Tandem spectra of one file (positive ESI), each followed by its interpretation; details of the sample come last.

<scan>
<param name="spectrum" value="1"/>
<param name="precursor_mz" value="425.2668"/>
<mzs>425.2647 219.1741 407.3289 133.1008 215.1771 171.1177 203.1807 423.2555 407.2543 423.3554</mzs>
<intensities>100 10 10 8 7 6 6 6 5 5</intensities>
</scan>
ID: The ion is C25H38NaO4+. This ion alone may not settle the call. Elutes at 538 s.

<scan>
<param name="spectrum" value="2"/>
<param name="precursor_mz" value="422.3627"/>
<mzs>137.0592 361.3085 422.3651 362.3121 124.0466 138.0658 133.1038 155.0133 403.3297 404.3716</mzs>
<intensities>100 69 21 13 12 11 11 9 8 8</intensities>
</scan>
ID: Best ion formula, uncertain: C26H48NO3+. Elutes at 535 s.

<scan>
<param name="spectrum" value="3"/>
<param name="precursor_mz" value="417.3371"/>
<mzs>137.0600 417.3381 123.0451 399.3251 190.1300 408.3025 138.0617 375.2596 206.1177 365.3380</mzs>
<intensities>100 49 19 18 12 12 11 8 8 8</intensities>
<ann>"C8H9O2+" "precursor" "" "C27H43O2+ (loss of H2O)" "" "" "" "" "" ""</ann>
</scan>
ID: Ion C27H45O3+, likely [M+H]+ of C27H44O3; structure open. This scan alone may not settle the call. (p = 0.77). Elutes at 533 s.

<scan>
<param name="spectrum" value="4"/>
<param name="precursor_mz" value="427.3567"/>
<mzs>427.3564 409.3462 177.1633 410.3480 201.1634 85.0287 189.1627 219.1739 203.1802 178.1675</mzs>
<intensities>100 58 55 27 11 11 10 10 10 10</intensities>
<ann>"precursor" "C29H45O+ (loss of H2O)" "C13H21+" "" "C15H21+" "C4H5O2+" "" "C15H23O+" "C15H23+" ""</ann>
</scan>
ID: Best ion formula, uncertain: C29H47O2+. This scan alone may not settle the call. (p = 0.84). Elutes at 534 s.

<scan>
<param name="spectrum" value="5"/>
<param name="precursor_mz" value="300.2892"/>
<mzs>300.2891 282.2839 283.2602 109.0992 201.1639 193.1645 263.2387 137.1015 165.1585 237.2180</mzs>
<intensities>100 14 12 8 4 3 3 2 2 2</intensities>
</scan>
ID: The ion is C18H38NO2+. Elutes at 533 s.

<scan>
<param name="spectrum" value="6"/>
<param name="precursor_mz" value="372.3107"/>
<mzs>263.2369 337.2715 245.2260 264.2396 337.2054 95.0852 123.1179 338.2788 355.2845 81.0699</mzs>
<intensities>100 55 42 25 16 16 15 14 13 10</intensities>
<ann>"C18H31O+" "" "C18H29+" "" "" "C7H11+" "" "" "C21H39O4+ (loss of NH3)" "C6H9+"</ann>
</scan>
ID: Ion C21H42NO4+, likely [M+NH4]+ of C21H38O4; structure open. (p = 0.98). Elutes at 542 s.

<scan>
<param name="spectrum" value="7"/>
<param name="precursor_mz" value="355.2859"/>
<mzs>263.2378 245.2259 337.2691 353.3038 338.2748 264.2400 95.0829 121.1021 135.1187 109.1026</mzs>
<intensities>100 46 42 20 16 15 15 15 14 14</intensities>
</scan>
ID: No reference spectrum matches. No confident formula. Elutes at 539 s.

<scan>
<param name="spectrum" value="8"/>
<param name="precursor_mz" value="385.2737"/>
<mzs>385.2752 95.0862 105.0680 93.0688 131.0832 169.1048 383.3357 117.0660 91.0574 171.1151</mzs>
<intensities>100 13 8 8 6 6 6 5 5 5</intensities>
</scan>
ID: Best ion formula, uncertain: C25H37O3+. Elutes at 537 s.

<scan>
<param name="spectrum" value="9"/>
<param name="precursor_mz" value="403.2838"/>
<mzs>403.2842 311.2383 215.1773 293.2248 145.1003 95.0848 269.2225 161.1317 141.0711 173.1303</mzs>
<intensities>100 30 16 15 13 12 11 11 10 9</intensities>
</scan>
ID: The ion is C25H39O4+. Elutes at 537 s.

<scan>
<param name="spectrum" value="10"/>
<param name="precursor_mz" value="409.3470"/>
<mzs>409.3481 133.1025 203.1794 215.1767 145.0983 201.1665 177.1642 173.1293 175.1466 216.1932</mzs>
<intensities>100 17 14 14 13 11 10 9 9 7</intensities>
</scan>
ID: Best ion formula, uncertain: C29H45O+. This scan alone may not settle the call. Elutes at 533 s.

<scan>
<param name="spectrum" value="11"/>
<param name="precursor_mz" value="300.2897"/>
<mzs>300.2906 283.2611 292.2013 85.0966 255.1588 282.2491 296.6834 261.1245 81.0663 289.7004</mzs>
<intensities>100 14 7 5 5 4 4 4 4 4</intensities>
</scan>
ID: Best ion formula, uncertain: C18H38NO2+. Elutes at 534 s.

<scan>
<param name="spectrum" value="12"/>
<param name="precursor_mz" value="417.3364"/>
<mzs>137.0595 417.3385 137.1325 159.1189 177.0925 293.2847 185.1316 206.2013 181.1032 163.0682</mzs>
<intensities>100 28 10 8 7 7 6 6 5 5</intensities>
<ann>"C8H9O2+" "precursor" "C10H17+" "" "" "C20H37O+" "C14H17+" "" "" ""</ann>
</scan>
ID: Ion C27H45O3+, likely [M+H]+ of C27H44O3; structure open. (p = 0.73). Elutes at 535 s.

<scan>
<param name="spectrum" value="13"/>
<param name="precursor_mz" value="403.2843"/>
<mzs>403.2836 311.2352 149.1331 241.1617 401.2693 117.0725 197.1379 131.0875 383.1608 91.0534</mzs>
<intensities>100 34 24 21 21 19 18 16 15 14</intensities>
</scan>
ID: The ion is C25H39O4+. Elutes at 539 s.

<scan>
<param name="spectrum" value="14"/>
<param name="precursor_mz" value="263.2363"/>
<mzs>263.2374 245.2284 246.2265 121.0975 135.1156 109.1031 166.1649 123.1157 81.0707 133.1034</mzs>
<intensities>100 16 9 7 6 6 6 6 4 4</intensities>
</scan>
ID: The ion is C18H31O+. May be an in-source fragment. Elutes at 540 s.

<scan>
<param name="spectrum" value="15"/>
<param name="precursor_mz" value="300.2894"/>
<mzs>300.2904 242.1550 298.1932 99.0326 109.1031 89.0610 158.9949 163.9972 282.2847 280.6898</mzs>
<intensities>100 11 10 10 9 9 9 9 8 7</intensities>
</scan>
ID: Best ion formula, uncertain: C18H38NO2+. Elutes at 535 s.

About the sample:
Organism or sample type: Mus musculus
Acquired on: maXis
Dataset: CalTech murine model autism study
Keywords: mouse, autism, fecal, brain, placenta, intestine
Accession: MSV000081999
